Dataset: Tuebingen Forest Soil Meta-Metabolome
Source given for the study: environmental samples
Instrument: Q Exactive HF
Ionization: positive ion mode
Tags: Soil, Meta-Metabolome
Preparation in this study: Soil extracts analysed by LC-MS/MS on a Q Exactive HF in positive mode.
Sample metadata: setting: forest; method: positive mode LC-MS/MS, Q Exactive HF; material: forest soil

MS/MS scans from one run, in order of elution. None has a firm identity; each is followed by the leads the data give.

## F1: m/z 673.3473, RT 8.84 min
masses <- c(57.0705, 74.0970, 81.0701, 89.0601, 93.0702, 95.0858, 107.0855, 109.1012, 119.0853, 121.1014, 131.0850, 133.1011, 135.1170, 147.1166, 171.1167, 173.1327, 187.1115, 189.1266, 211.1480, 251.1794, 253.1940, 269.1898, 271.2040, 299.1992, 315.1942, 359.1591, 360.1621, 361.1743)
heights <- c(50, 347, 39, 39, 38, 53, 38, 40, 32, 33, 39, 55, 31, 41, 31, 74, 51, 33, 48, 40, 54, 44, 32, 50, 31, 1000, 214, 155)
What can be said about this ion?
By mass alone: 95.0858 C7H11+, 74.0970 C4H12N+.

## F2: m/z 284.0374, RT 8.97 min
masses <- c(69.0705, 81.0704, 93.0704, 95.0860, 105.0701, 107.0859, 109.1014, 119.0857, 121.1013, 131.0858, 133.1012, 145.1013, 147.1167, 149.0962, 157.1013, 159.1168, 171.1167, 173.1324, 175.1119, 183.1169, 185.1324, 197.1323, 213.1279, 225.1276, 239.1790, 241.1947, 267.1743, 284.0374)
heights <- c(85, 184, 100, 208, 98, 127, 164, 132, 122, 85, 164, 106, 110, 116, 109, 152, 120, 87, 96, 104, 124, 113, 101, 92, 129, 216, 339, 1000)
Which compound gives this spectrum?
By mass alone: 81.0704 C6H9+.

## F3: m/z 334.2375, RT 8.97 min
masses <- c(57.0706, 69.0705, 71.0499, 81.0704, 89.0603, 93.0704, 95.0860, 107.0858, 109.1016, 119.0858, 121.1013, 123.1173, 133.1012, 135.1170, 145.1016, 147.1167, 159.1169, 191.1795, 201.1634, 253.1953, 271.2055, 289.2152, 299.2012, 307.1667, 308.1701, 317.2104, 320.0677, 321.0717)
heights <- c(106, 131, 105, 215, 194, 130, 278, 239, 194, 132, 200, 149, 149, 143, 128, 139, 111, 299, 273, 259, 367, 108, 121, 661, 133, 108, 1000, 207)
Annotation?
C20H32NO3+; most likely C20H28O3 as [M+NH4]+. No structure assigned.
Peak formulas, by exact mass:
  299.2012 C20H27O2+
  271.2055 C19H27O+
  253.1953 C19H25+
  201.1634 C15H21+
  191.1795 C14H23+
  119.0858 C9H11+
  109.1016 C8H13+
  107.0858 C8H11+
  95.0860 C7H11+
  93.0704 C7H9+
  81.0704 C6H9+
  71.0499 C4H7O+
  69.0705 C5H9+
  57.0706 C4H9+

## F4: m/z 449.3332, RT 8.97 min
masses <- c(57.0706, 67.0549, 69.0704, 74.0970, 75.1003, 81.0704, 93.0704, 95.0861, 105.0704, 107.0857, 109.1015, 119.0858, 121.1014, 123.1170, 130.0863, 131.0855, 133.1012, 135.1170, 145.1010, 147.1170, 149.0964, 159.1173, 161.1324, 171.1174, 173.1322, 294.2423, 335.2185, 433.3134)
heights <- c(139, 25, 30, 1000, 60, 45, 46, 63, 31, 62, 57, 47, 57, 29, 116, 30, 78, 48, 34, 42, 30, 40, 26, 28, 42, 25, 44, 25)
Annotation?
Ranked ion formulas (unconfirmed): C21H45N4O6+ (85% of fragment height). By mass alone: 130.0863 C6H12NO2+, 109.1015 C8H13+, 107.0857 C8H11+, 95.0861 C7H11+, 74.0970 C4H12N+.

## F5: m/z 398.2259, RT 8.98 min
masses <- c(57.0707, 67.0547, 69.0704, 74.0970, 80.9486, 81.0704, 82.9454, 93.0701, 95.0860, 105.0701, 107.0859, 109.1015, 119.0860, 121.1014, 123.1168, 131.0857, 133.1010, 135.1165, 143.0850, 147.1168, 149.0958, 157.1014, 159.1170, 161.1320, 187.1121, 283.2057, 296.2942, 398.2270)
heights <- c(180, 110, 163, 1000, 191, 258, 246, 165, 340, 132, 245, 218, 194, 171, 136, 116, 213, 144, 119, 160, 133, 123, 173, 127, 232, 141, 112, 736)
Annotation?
By mass alone: 157.1014 C12H13+, 119.0860 C9H11+, 109.1015 C8H13+, 107.0859 C8H11+, 105.0701 C8H9+, 95.0860 C7H11+, 93.0701 C7H9+, 81.0704 C6H9+, 69.0704 C5H9+, 67.0547 C5H7+.

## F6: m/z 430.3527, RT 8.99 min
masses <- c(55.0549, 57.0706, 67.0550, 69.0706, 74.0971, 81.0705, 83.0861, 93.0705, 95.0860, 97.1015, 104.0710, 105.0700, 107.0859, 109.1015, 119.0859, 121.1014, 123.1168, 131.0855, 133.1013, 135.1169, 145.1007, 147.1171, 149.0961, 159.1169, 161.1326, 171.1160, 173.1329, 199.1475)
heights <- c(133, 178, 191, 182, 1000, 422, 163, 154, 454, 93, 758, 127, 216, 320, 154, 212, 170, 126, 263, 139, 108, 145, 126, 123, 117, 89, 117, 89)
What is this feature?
C24H48NO5+; most likely C24H47NO5 as [M+H]+. No structure assigned. This scan alone may not settle the call.
Peak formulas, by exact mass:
  199.1475 C15H19+
  161.1326 C12H17+
  149.0961 C10H13O+
  119.0859 C9H11+
  109.1015 C8H13+
  107.0859 C8H11+
  105.0700 C8H9+
  104.0710 C4H10NO2+
  97.1015 C7H13+
  95.0860 C7H11+
  93.0705 C7H9+
  83.0861 C6H11+
  81.0705 C6H9+
  74.0971 C4H12N+
  69.0706 C5H9+
  67.0550 C5H7+
  57.0706 C4H9+
  55.0549 C4H7+

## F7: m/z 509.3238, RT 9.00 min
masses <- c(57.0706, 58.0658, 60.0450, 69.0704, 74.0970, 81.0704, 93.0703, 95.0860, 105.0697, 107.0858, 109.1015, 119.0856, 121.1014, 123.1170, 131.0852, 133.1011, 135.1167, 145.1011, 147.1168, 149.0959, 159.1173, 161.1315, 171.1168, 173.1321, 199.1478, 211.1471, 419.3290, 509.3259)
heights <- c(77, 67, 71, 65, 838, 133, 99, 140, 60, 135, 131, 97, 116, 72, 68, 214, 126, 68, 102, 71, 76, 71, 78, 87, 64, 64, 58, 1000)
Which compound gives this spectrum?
By mass alone: 171.1168 C13H15+, 149.0959 C10H13O+, 119.0856 C9H11+, 109.1015 C8H13+, 107.0858 C8H11+, 105.0697 C8H9+, 95.0860 C7H11+, 93.0703 C7H9+, 81.0704 C6H9+, 74.0970 C4H12N+, 69.0704 C5H9+.

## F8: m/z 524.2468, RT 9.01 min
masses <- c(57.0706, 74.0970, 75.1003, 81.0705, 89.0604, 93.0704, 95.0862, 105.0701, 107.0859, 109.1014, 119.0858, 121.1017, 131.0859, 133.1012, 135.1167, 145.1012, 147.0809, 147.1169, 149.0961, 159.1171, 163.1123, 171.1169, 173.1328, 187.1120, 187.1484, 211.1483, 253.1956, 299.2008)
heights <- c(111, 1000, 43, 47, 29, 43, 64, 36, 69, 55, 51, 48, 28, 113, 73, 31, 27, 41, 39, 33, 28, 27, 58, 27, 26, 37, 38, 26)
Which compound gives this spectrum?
By mass alone: 119.0858 C9H11+, 109.1014 C8H13+, 107.0859 C8H11+.

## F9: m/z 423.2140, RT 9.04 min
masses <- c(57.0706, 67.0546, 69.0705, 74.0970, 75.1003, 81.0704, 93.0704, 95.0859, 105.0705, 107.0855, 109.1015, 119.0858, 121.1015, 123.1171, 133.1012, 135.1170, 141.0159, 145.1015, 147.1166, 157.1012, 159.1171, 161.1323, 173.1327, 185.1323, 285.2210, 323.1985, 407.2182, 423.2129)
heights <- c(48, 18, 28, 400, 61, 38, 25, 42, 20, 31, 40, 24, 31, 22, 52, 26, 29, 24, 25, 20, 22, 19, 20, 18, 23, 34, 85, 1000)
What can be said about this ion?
Best ion formula, uncertain: C24H32NaO5+. Another ion of the same compound would help confirm this.

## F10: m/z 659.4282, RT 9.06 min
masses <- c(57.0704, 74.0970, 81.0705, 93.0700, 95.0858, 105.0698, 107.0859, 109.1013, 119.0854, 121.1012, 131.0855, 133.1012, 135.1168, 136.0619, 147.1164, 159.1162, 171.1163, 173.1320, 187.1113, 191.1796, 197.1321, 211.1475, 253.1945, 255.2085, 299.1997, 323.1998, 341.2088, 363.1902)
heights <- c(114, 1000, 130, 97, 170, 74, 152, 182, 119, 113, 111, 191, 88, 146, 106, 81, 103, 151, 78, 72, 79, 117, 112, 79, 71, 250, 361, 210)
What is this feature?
By mass alone: 136.0619 C5H6N5+, 119.0854 C9H11+, 109.1013 C8H13+, 107.0859 C8H11+, 105.0698 C8H9+, 95.0858 C7H11+, 93.0700 C7H9+, 74.0970 C4H12N+, 57.0704 C4H9+.

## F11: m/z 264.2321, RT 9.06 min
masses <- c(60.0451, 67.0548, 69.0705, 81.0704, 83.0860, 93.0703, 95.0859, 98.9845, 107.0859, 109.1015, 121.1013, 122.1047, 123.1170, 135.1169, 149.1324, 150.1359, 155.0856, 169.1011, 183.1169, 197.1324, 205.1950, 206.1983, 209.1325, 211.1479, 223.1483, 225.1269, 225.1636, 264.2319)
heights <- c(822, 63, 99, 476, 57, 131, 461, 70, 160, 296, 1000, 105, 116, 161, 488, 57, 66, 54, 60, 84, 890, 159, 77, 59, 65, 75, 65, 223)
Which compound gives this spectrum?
C17H30NO+; most likely C17H29NO as [M+H]+. No structure assigned.
Peak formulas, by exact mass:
  264.2319 C17H30NO+ precursor
  205.1950 C15H25+
  149.1324 C11H17+
  109.1015 C8H13+
  107.0859 C8H11+
  95.0859 C7H11+
  93.0703 C7H9+
  83.0860 C6H11+
  81.0704 C6H9+
  69.0705 C5H9+
  67.0548 C5H7+
  60.0451 C2H6NO+

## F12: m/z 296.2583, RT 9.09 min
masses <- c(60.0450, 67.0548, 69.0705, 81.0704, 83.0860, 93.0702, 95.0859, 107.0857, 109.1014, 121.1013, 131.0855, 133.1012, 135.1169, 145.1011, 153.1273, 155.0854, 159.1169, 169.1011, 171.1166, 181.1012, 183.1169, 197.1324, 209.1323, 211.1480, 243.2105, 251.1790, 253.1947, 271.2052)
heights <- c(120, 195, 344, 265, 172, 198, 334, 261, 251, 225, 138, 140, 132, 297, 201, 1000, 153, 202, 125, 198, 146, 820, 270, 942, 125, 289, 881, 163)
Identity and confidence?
Composition C18H34NO2+; not identified further. This scan alone may not settle the call.

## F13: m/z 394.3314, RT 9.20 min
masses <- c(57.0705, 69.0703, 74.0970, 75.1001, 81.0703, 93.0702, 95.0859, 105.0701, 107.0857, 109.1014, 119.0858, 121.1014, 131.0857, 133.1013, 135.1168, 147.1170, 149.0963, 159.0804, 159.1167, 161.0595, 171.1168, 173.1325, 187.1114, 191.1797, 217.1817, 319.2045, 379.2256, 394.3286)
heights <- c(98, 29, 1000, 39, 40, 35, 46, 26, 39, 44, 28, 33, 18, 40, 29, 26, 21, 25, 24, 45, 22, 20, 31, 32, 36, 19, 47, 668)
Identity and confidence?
Ranked ion formulas (unconfirmed): C24H44NO3+ (72% of fragment height). The first would be C24H43NO3 as [M+H]+. Under C24H44NO3+: fragment formulas: 161.0595 C10H9O2+, 109.1014 C8H13+, 95.0859 C7H11+, 81.0703 C6H9+, 74.0970 C4H12N+, 57.0705 C4H9+.

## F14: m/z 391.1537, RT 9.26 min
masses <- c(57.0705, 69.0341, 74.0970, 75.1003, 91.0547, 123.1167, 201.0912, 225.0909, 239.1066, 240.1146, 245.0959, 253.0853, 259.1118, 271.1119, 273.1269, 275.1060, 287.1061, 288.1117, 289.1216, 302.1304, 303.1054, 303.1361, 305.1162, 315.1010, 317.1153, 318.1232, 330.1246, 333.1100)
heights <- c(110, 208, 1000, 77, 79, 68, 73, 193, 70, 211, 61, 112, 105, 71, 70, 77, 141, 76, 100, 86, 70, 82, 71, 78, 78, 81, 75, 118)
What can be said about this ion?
Neutral losses: C5H8O4 to 259.1118. By mass alone: 91.0547 C7H7+, 74.0970 C4H12N+.

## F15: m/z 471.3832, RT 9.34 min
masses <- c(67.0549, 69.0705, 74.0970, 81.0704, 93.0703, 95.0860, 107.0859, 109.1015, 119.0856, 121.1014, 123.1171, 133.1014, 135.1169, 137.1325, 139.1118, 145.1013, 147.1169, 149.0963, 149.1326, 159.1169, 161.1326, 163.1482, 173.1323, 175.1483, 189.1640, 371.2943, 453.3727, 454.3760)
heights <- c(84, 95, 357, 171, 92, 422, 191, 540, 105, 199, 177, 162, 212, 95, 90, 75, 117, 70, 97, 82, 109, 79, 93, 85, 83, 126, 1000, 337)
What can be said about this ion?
C31H51O3+; most likely C31H50O3 as [M+H]+. No structure assigned. Class: Prenol lipids.
Peak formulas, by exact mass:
  453.3727 C31H49O2+
  371.2943 C25H39O2+
  189.1640 C14H21+
  175.1483 C13H19+
  163.1482 C12H19+
  161.1326 C12H17+
  149.1326 C11H17+
  149.0963 C10H13O+
  139.1118 C9H15O+
  137.1325 C10H17+
  119.0856 C9H11+
  109.1015 C8H13+
  107.0859 C8H11+
  95.0860 C7H11+
  93.0703 C7H9+
  81.0704 C6H9+
  69.0705 C5H9+
  67.0549 C5H7+

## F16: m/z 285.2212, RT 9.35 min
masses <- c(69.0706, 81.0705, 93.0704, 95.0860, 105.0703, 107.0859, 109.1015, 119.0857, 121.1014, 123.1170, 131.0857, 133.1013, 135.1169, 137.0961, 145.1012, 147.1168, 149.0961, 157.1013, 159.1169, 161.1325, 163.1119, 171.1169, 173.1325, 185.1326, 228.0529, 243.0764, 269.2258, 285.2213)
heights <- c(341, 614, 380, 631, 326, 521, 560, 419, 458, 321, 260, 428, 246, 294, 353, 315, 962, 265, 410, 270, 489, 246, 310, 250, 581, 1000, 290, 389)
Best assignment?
Composition C20H29O+; not identified further.
Peak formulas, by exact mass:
  285.2213 C20H29O+ precursor
  185.1326 C14H17+
  171.1169 C13H15+
  163.1119 C11H15O+
  161.1325 C12H17+
  157.1013 C12H13+
  149.0961 C10H13O+
  137.0961 C9H13O+
  119.0857 C9H11+
  109.1015 C8H13+
  107.0859 C8H11+
  105.0703 C8H9+
  95.0860 C7H11+
  93.0704 C7H9+
  81.0705 C6H9+
  69.0706 C5H9+

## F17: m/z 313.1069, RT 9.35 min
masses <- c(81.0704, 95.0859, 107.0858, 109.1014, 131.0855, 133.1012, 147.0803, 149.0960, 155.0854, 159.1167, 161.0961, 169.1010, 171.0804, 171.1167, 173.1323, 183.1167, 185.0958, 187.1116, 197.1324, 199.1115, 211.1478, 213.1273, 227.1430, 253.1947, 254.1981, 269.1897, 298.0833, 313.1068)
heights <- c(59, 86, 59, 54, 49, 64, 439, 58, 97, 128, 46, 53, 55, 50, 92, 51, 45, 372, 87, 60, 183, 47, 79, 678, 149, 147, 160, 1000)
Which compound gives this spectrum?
Best ion formula, uncertain: C18H17O5+.

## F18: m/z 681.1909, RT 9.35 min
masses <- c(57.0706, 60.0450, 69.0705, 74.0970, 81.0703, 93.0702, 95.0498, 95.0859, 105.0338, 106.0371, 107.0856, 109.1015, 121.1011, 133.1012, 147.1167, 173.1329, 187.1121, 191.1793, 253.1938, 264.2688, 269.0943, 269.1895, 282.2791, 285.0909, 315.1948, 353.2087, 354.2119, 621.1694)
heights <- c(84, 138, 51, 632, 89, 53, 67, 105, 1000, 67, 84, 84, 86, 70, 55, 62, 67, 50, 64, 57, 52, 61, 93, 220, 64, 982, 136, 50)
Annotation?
By mass alone: 109.1015 C8H13+, 107.0856 C8H11+, 95.0859 C7H11+, 93.0702 C7H9+, 81.0703 C6H9+, 74.0970 C4H12N+.

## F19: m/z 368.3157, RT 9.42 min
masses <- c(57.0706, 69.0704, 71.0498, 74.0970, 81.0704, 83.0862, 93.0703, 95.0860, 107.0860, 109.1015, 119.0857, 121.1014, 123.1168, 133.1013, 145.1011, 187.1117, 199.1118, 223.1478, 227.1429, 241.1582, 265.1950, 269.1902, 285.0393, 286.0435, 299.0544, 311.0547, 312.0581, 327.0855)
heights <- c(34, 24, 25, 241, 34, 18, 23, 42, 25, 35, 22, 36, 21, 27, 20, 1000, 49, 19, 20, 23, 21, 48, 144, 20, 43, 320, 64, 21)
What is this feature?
Best ion formula, uncertain: C22H42NO3+.
Peak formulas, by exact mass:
  187.1117 C13H15O+
  95.0860 C7H11+
  74.0970 C4H12N+
